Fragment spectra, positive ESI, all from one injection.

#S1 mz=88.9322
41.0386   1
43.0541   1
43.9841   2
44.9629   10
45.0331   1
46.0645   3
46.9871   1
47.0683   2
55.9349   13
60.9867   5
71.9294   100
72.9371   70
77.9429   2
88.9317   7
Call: Reads as inorganic or metal-containing ion.

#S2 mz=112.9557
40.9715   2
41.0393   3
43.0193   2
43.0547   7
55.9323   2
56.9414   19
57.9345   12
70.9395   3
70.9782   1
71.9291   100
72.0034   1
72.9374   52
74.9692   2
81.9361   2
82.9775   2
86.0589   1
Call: Reads as inorganic or metal-containing ion.

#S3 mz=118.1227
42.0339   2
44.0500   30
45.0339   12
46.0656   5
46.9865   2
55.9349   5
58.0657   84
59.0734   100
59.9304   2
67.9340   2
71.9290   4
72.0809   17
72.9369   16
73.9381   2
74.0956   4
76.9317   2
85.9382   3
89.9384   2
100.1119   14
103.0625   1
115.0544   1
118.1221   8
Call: Mass differences fit H2O to 100.1119, C2H6O to 72.0809. Likely N,N-Diethylethanolamine, CCN(CC)CCO (C6H15NO, [M+H]+).
Structure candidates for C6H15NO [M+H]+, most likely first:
- N,N-Diethylethanolamine, CCN(CC)CCO (79%)
- something else (21%)

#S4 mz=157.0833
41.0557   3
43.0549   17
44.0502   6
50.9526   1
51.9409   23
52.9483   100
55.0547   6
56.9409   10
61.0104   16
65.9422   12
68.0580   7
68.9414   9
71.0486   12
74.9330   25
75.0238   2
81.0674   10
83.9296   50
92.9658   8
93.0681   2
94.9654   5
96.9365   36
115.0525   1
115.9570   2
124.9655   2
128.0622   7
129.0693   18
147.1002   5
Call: No confident formula. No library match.

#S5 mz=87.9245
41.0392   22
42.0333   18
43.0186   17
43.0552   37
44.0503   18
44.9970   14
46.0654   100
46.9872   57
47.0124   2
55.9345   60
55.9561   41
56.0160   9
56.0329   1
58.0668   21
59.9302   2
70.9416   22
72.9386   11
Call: No confident formula. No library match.

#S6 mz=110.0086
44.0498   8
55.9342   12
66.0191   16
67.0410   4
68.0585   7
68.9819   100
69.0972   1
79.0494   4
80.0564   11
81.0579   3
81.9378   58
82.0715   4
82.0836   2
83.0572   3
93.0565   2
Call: Reads as inorganic or metal-containing ion.

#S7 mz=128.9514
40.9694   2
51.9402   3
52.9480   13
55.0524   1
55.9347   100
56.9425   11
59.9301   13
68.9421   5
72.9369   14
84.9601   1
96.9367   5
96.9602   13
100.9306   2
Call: Reads as inorganic or metal-containing ion.

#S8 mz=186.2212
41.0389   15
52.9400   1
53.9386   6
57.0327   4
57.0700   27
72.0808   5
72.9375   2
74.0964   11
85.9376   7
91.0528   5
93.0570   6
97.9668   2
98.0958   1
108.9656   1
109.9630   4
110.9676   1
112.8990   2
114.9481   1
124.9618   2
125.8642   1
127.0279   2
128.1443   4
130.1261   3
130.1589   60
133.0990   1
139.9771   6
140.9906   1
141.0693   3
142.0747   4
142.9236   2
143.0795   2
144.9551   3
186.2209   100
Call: Mass differences fit C4H8 to 130.1589. Tentative composition C12H28N+. The call may need more than this one scan.

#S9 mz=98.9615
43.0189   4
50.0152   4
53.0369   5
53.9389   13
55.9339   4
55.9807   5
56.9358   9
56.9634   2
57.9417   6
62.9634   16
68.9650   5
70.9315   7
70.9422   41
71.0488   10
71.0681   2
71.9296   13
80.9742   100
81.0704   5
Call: Reads as inorganic or metal-containing ion.

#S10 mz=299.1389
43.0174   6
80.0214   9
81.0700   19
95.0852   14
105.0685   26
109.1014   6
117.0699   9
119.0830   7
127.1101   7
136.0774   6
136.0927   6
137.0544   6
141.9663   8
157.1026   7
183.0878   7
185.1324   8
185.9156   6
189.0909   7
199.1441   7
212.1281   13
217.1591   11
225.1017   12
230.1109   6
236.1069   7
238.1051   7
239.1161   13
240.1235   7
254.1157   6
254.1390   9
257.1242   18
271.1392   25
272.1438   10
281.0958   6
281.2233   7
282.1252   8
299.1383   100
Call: Tentative composition C17H19N2O3+. The call may need more than this one scan.

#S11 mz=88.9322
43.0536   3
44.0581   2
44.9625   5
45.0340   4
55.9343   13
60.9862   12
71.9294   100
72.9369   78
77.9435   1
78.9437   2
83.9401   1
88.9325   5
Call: Reads as inorganic or metal-containing ion.

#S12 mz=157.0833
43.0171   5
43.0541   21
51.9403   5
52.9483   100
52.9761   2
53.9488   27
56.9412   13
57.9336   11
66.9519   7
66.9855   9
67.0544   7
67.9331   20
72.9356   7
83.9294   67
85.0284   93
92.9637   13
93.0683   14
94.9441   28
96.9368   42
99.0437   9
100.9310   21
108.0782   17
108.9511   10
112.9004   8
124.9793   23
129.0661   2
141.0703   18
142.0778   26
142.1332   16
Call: Small ions: 99.0437 C5H7O2+, 85.0284 C4H5O2+, 43.0541 C3H7+. No confident formula. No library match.

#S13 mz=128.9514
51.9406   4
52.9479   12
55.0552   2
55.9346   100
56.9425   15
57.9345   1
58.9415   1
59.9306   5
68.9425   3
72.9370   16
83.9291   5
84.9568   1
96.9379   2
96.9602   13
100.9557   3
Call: Reads as inorganic or metal-containing ion.

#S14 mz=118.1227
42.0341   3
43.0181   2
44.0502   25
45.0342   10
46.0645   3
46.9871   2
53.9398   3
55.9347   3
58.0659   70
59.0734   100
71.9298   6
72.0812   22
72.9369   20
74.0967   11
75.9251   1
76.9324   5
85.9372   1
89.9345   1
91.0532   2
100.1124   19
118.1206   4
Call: Mass differences fit H2O to 100.1124, C2H6O to 72.0812. Likely N,N-Diethylethanolamine, CCN(CC)CCO (C6H15NO, [M+H]+).
Structure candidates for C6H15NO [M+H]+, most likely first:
- N,N-Diethylethanolamine, CCN(CC)CCO (79%)
- something else (21%)

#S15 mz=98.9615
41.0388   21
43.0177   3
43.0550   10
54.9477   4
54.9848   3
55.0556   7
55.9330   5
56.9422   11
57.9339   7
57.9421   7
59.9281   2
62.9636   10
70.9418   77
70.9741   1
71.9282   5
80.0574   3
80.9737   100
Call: Reads as inorganic or metal-containing ion.

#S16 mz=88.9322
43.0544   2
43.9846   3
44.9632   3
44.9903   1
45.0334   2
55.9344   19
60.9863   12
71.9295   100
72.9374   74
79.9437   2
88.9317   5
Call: Reads as inorganic or metal-containing ion.

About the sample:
Species: Homo sapiens
Mass spectrometer: 6545 Q-TOF LC/MS
Dataset: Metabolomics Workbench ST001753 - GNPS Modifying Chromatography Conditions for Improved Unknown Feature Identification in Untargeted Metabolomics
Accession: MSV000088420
